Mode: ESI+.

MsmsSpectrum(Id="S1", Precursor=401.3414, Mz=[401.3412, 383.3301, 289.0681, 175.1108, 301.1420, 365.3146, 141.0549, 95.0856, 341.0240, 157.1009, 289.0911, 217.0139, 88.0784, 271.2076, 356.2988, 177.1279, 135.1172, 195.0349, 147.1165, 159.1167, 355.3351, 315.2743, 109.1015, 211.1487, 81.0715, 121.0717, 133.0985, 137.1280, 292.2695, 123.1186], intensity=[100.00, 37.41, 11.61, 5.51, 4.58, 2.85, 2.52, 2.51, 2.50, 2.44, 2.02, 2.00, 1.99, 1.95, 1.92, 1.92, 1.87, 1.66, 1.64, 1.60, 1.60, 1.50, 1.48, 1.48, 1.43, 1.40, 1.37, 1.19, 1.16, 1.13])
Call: C27H45O2+; most likely C27H44O2 as [M+H]+. No structure assigned. Likely class: Steroids and steroid derivatives. Retention time: 3.6 min.
Assigned peaks: 401.3412 C27H45O2+ precursor; 383.3301 C27H43O+ loss of H2O; 355.3351 C26H43+ loss of CH2O2; 271.2076 C19H27O+; 177.1279 C12H17O+; 159.1167 C12H15+; 157.1009 C12H13+; 147.1165 C11H15+; 135.1172 C10H15+; 95.0856 C7H11+
Chance of each structure for C27H44O2 [M+H]+: alfacalcidol, C=C1C(=CC=C2CCCC3(C)C2CCC3C(C)CCCC(C)C)CC(O)CC1O (25%); 3beta-hydroxy-5-cholesten-26-al, CC(C=O)CCCC(C)C1CCC2C3CC=C4CC(O)CCC4(C)C3CCC12C (8%); 7-Dehydrocholesterol 5,6-oxide, CC(C)CCCC(C)C1CCC2C3=CC4OC45CC(O)CCC5(C)C3CCC21C (8%); 7-Oxocholesterol, CC(C)CCCC(C)C1CCC2C3C(=O)C=C4CC(O)CCC4(C)C3CCC12C (4%); something else (55%)

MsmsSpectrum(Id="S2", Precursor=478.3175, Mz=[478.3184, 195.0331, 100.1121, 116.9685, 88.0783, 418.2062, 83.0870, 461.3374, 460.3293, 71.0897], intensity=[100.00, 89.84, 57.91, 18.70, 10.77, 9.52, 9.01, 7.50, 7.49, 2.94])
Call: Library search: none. Candidate ion formulas, none certain: C27H44NO6+, score 0.11. Low-mass fragments fit 100.1121 C6H14N+. Retention time: 3.6 min.

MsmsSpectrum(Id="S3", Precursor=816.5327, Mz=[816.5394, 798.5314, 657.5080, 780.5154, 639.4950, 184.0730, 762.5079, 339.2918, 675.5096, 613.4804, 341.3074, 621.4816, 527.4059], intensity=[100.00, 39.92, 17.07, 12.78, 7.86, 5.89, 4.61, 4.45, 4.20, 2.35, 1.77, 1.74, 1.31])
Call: Tentative composition C43H79NO11P+. Retention time: 3.6 min.
Assigned peaks: 816.5394 C43H79NO11P+ precursor; 798.5314 C43H77NO10P+ loss of H2O; 780.5154 C43H75NO9P+ loss of 2 H2O; 762.5079 C43H73NO8P+ loss of 3 H2O; 341.3074 C21H41O3+; 339.2918 C21H39O3+; 184.0730 C5H15NO4P+

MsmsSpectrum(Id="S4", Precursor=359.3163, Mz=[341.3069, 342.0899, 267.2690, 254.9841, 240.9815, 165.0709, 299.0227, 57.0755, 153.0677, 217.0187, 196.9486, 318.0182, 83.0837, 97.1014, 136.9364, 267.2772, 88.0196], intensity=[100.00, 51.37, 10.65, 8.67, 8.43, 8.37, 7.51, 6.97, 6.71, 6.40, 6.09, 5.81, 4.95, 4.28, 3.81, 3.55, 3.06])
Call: A weak lead: MG 18:0, C21H42O4, [M+H]+. A better scan would help confirm this. Retention time: 3.7 min.
Assigned peaks: 341.3069 C21H41O3+ loss of H2O; 267.2690 C18H35O+ loss of C3H8O3; 97.1014 C7H13+

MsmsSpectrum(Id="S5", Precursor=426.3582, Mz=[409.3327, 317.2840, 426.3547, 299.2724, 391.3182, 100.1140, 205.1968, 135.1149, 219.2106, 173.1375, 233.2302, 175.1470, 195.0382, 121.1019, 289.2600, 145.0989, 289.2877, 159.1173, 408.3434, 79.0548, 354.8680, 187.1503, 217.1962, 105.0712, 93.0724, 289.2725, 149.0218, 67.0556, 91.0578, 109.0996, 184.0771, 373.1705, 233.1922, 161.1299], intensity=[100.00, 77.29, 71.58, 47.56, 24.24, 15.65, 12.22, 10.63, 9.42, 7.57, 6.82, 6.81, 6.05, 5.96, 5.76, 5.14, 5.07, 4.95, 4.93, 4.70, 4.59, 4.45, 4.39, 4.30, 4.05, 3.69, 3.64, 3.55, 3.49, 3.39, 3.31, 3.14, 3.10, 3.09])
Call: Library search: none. Candidate ion formulas, none certain: C25H48NO4+, score 0.86. Under C25H48NO4+: assigned ions: 409.3327 C25H45O4+, 317.2840 C22H37O+, 299.2724 C22H35+, 289.2877 C21H37+, 219.2106 C16H27+, 217.1962 C16H25+, 205.1968 C15H25+, 159.1173 C12H15+, 121.1019 C9H13+, 105.0712 C8H9+, 79.0548 C6H7+. Neutral losses: NH3 to 409.3327. Retention time: 3.7 min.

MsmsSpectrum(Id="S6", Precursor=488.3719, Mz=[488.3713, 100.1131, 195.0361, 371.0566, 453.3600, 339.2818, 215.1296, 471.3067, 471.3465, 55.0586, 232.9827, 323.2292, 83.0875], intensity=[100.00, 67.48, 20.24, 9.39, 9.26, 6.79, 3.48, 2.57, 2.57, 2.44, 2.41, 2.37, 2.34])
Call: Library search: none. Candidate ion formulas, none certain: C25H50N3O6+, score 0.11. Low-mass fragments fit 100.1131 C6H14N+. Retention time: 3.7 min.

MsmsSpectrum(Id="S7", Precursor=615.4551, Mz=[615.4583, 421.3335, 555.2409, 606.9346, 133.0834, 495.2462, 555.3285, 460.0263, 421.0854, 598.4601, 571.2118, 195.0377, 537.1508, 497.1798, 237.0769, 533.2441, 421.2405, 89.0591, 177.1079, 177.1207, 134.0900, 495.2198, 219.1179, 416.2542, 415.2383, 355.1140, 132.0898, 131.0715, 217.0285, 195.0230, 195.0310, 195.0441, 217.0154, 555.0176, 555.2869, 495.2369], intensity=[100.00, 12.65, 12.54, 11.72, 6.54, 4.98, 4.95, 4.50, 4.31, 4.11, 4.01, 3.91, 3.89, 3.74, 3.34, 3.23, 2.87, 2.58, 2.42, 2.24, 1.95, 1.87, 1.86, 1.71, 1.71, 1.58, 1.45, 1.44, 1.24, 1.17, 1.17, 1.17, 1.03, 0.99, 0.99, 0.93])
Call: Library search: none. Formula: undetermined. Low-mass fragments fit 131.0715 C6H11O3+, 89.0591 C4H9O2+. Retention time: 3.7 min.

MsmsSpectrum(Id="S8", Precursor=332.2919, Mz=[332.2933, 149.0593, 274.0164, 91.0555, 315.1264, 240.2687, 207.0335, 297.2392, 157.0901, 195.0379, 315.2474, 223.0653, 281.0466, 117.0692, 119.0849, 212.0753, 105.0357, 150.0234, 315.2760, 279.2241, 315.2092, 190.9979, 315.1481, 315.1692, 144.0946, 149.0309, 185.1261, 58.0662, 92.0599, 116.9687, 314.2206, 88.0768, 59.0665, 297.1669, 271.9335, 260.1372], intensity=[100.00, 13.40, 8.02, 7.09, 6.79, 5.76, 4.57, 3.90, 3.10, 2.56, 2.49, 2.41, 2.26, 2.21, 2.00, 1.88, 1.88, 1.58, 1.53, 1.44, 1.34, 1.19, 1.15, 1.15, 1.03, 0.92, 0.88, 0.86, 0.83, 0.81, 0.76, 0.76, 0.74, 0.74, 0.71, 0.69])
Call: The ion is C20H39NNaO+. This ion alone may not settle the call. Retention time: 3.7 min.

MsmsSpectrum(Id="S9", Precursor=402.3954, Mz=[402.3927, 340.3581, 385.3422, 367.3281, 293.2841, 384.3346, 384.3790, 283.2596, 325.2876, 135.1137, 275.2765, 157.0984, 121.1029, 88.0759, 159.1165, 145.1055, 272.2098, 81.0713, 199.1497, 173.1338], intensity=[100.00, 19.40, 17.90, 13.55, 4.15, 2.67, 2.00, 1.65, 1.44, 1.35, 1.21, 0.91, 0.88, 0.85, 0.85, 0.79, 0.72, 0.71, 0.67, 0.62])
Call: C24H52NO3+; most likely C24H51NO3 as [M+H]+. No structure assigned. Retention time: 3.7 min.

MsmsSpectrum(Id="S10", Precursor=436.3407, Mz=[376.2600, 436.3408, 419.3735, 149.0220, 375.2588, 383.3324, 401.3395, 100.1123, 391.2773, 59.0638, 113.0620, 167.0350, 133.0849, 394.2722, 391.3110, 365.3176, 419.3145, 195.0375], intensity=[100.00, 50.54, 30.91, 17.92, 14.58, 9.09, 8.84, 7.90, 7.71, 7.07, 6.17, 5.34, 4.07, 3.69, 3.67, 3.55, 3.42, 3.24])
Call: Tentative composition C26H46NO4+. A better scan would help confirm this. Retention time: 3.8 min.
Assigned peaks: 436.3408 C26H46NO4+ precursor; 376.2600 C23H36O4+•; 167.0350 C8H7O4+; 100.1123 C6H14N+
Chance of each structure for C26H42O4 [M+NH4]+: Diisononyl phthalate, CC(C)CCCCCCOC(=O)c1ccccc1C(=O)OCCCCCCC(C)C (17%); Dinonyl phthalate, CCCCCCCCCOC(=O)c1ccccc1C(=O)OCCCCCCCCC (4%); something else (79%)

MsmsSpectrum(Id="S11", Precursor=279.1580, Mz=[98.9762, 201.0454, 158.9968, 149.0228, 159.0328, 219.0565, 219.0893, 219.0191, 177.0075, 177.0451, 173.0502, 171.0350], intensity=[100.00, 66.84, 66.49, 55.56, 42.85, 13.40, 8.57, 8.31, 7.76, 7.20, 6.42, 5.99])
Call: Reads as calcium adduct ion (CaC10H27N2O4+). Retention time: 3.8 min.

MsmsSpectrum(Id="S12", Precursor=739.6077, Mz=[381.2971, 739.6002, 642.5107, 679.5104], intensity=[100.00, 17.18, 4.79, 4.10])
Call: Probably MG 18:0, C21H42O4, as [2M+Na]+. This ion alone may not settle the call. Retention time: 3.8 min.
Assigned peaks: 739.6002 C42H84NaO8+ precursor; 381.2971 C21H42NaO4+

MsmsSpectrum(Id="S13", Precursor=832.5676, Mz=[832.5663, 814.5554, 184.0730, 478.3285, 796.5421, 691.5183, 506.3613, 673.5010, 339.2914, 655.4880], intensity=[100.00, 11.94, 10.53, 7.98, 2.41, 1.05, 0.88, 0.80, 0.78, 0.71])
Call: C44H83NO11P+; most likely C44H82NO11P as [M+H]+. No structure assigned. Likely class: Glycerophospholipids. Retention time: 3.9 min.
Assigned peaks: 832.5663 C44H83NO11P+ precursor; 814.5554 C44H81NO10P+ loss of H2O; 691.5183 C41H71O8+; 506.3613 C26H53NO6P+; 478.3285 C24H49NO6P+; 339.2914 C21H39O3+; 184.0730 C5H15NO4P+
Chance of each structure for C44H82NO11P [M+H]+: p-isopgf2-pc, CCCCCCCCCCCCCCCC(=O)OCC(COP(=O)([O-])OCC[N+](C)(C)C)OC(=O)CCCC=CCC1C(O)CC(O)C1C=CC(O)CCCCC (12%); CCCCCCCCCCCCCCCC(=O)OC(COC(=O)CCCCCCC1C(O)CC(=O)C1C=CC(O)CCCCC)COP(=O)([O-])OCC[N+](C)(C)C (4%); something else (84%)

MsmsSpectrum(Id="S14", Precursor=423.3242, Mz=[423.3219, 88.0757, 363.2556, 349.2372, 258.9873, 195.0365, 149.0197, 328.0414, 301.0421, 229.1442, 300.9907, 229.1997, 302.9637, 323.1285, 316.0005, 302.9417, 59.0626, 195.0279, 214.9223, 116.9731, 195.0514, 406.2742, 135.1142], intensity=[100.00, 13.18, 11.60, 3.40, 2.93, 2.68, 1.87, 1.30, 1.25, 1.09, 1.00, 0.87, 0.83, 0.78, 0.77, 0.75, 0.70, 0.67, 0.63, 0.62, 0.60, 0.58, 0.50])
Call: Tentative composition C27H44NaO2+. This ion alone may not settle the call. Retention time: 3.9 min.

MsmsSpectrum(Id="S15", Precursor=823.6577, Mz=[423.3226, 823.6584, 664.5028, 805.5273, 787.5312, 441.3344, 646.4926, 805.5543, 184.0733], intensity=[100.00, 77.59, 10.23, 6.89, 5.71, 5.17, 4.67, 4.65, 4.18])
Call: Tentative composition C54H88NaO4+. Retention time: 3.9 min.
Assigned peaks: 823.6584 C54H88NaO4+ precursor; 423.3226 C27H44NaO2+

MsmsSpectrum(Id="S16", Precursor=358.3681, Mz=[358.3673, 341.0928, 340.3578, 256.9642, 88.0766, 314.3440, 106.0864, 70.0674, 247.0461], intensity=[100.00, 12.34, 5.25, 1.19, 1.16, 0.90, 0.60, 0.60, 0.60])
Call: Tentative composition C22H48NO2+. The call may need more than this one scan. Retention time: 3.9 min.

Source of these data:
Organism or sample type: Homo sapiens
Method: positive mode QTOF
Strain: Huh-7
Material: cultured liver cells
Project: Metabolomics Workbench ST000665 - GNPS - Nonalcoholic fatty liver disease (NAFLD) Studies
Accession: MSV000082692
